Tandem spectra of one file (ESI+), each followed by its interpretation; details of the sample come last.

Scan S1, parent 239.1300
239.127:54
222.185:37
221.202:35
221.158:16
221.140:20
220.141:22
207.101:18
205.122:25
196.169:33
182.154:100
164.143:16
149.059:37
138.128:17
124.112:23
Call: Fragments with one fitting formula: 164.143 C11H18N+, 138.128 C9H16N+, 124.112 C8H14N+. Retention 407 s.

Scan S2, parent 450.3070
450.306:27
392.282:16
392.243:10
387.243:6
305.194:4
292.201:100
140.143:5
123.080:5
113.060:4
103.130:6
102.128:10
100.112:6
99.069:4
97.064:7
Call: Fragments with one fitting formula: 140.143 C9H18N+, 123.080 C8H11O+, 102.128 C6H16N+, 100.112 C6H14N+. Retention 385 s.

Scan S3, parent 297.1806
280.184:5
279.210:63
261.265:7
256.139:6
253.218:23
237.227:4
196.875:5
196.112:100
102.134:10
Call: The ion is C15H25N2O4+. A better scan would help confirm this. Retention 412 s.
Peak formulas, by exact mass: 196.112 C14H14N+ (CH11NO4 lost)

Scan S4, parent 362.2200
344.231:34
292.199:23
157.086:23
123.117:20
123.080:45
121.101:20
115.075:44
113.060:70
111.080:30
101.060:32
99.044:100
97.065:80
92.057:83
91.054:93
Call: Fragments with one fitting formula: 157.086 C8H13O3+, 123.117 C9H15+, 121.101 C9H13+, 113.060 C6H9O2+, 101.060 C5H9O2+, 99.044 C5H7O2+, 97.065 C6H9O+, 91.054 C7H7+. Retention 375 s.

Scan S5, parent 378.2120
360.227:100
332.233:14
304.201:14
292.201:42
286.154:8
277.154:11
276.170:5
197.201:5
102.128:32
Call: Tentative composition C17H32NO8+. This spectrum alone may not be enough to confirm it. Much of the strong signal is not assigned to this ion. Retention 406 s.

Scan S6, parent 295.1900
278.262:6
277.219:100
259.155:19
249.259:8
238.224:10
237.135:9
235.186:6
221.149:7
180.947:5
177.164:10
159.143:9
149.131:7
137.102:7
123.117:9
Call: The ion is C17H27O4+. A better scan would help confirm this. Much of the strong signal is not assigned to this ion. Retention 382 s.

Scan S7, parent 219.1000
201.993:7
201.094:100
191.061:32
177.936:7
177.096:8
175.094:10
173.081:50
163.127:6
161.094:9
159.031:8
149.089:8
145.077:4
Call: The ion is C13H15O3+. A better scan would help confirm this. Much of the strong signal is not assigned to this ion. Retention 398 s.

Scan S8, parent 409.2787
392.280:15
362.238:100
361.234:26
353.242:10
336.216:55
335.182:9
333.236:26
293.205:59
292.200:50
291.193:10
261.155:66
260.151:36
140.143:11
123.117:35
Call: Fragments with one fitting formula: 140.143 C9H18N+, 123.117 C9H15+. Retention 386 s.

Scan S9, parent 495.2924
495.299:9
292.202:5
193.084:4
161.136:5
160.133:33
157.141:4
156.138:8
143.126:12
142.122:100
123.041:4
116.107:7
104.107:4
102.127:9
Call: Fragments with one fitting formula: 142.122 C8H16NO+, 116.107 C6H14NO+, 102.127 C6H16N+. Retention 374 s.

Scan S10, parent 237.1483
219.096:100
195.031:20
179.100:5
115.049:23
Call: The ion is C14H21O3+. A better scan would help confirm this. Much of the strong signal is not assigned to this ion. Retention 402 s.

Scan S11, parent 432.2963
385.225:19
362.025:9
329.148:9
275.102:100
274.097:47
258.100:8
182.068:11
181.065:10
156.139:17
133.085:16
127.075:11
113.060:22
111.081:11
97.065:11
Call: Fragments with one fitting formula: 156.139 C9H18NO+, 127.075 C7H11O2+, 113.060 C6H9O2+, 111.081 C7H11O+, 97.065 C6H9O+. Retention 402 s.

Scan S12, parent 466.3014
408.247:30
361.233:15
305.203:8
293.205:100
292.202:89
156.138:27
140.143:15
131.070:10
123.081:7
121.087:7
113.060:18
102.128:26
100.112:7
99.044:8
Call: Fragments with one fitting formula: 156.138 C9H18NO+, 140.143 C9H18N+, 123.081 C8H11O+, 113.060 C6H9O2+, 102.128 C6H16N+, 100.112 C6H14N+. Retention 390 s.

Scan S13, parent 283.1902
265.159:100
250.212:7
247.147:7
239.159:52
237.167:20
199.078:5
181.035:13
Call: Tentative composition C16H27O4+. A better scan would help confirm this. Much of the strong signal is not assigned to this ion. Retention 390 s.

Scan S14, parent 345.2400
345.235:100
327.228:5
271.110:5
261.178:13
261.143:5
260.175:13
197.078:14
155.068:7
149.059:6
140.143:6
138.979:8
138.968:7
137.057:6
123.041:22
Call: Fragments with one fitting formula: 140.143 C9H18N+. Retention 382 s.

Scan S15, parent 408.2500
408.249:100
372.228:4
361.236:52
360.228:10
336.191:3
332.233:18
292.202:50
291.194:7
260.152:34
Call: Formula candidates: C21H34N3O5+, score 0.37. Retention 393 s.

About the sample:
Species: Homo sapiens
Instrument: LTQ Orbitrap Velos
Preparation in this study: MPLEx chloroform/methanol extraction; lipid (organic) phase analysed by LC-MS/MS on LTQ Orbitrap Velos, positive mode, HSS T3 column.
Sample: material: primary human airway epithelial cells; time: 0 h; extract: MPLEx chloroform/methanol, organic phase; treatment: icMERS-CoV infection; method: lipidomics, positive mode, LTQ Orbitrap Velos, HSS T3 column
Dataset: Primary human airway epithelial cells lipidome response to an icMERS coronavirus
